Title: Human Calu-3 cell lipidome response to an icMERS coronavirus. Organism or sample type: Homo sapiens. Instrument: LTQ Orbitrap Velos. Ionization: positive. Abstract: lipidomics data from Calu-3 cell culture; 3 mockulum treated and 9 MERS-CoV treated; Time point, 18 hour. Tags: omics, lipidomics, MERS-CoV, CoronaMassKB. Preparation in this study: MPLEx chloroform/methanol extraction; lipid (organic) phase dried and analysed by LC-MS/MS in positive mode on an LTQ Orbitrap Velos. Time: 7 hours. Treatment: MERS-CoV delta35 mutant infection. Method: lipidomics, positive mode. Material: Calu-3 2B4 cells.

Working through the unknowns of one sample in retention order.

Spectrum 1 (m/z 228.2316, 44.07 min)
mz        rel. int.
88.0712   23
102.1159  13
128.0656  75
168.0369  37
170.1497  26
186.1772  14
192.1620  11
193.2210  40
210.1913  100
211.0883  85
Tentative composition C14H30NO+. This scan alone may not settle the call. Much of the strong signal is not assigned to this ion.

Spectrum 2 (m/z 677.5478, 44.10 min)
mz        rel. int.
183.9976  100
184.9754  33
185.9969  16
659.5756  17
Likely inorganic or metal-containing ion. This scan alone may not settle the call. Estimated probability 0.78.

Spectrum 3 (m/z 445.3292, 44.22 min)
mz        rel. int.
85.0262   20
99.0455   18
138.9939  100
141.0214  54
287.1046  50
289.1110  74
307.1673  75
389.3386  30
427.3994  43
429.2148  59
Tentative composition C28H45O4+. This scan alone may not settle the call. Much of the strong signal is not assigned to this ion.
